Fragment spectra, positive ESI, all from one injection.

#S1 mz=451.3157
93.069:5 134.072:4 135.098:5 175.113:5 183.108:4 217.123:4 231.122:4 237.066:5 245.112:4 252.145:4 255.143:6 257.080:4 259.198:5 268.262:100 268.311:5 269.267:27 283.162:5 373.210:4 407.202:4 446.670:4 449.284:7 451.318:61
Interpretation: Tentatively CCCCCCCCCCCCCC(=O)NCCC[N+](C)(C)CC(O)CS(=O)(=O)[O-] or a related isomer (C22H46N2O5S, [M+H]+). This scan alone may not settle the call. Estimated probability 0.58. RT 5.2 min.
Assigned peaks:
  93.069: C7H9+
  217.123: C14H17O2+
  268.262: C17H34NO+
  451.318: C22H47N2O5S+ precursor
Chance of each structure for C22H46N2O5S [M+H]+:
  0.58 CCCCCCCCCCCCCC(=O)NCCC[N+](C)(C)CC(O)CS(=O)(=O)[O-]
  0.42 other

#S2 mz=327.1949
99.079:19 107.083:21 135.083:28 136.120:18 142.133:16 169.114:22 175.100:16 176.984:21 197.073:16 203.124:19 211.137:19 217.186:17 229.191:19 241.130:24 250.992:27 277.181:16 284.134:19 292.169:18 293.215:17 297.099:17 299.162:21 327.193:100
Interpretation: Best ion formula, uncertain: C19H28NaO3+. Another ion of the same compound would help confirm this. Much of the strong signal is not assigned to this ion. RT 5.0 min.

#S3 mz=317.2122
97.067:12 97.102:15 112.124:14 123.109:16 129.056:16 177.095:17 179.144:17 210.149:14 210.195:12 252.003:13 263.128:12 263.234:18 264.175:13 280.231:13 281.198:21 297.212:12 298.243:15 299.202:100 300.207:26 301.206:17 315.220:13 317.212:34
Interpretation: Best ion formula, uncertain: C20H29O3+. Much of the strong signal is not assigned to this ion. RT 5.1 min.

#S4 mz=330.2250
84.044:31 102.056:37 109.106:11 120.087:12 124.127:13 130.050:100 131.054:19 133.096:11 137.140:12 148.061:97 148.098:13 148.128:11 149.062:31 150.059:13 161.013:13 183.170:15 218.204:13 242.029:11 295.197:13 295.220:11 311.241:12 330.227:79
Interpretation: Tentatively glutamate dodecanoic acid, CCCCCCCCCCCC(=O)NC(CCC(=O)O)C(=O)O or a related isomer (C17H31NO5, [M+H]+). Estimated probability 0.58. RT 5.2 min.
Assigned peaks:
  84.044: C4H6NO+
  102.056: C4H8NO2+
  130.050: C5H8NO3+
  148.061: C5H10NO4+
  148.098: C6H14NO3+
  330.227: C17H32NO5+ precursor
Chance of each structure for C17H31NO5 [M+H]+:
  0.22 glutamate dodecanoic acid, CCCCCCCCCCCC(=O)NC(CCC(=O)O)C(=O)O
  0.78 other

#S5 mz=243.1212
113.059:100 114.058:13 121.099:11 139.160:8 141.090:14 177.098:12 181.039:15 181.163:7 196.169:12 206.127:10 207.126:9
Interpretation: Best ion formula, uncertain: C12H19O5+. Another ion of the same compound would help confirm this. Estimated probability 0.70. RT 4.6 min.
Assigned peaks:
  113.059: C6H9O2+
  141.090: C8H13O2+

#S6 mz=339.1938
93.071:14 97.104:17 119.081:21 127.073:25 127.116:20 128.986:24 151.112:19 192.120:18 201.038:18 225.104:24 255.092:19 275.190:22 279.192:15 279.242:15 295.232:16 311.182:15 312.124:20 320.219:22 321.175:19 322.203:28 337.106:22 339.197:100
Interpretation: Best ion formula, uncertain: C20H28NaO3+. Another ion of the same compound would help confirm this. Much of the strong signal is not assigned to this ion. RT 5.1 min.

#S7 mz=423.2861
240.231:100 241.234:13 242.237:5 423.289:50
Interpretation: Likely CCCCCCCCCCCC(=O)NCCC[N+](C)(C)CC(O)CS(=O)(=O)[O-] or a close isomer (C20H42N2O5S, [M+H]+). Likely class: Fatty Acyls. Estimated probability 0.74. RT 4.6 min.
Assigned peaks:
  240.231: C15H30NO+
  423.289: C20H43N2O5S+ precursor
Chance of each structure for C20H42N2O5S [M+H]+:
  0.74 CCCCCCCCCCCC(=O)NCCC[N+](C)(C)CC(O)CS(=O)(=O)[O-]
  0.26 other

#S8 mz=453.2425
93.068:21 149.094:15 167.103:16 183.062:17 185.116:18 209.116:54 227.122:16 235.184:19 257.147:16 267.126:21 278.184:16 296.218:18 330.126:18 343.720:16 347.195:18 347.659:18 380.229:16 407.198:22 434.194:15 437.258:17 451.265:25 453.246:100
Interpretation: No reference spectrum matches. No confident formula. Neutral losses: C2H6O to 407.198. RT 4.7 min.

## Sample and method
Organism or sample type: Homo sapiens
MS platform: maXis
Study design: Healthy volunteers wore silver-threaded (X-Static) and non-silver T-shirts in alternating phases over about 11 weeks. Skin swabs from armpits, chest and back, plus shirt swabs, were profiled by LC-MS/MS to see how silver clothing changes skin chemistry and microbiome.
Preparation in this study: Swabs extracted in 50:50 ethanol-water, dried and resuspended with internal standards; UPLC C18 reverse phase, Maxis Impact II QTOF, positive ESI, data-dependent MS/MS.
Clinical group: healthy
Material: skin swab, upper back
Time: Week 3
Method: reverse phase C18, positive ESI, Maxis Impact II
Dataset: Lululemon clothes study
Tags: clothes, beauty
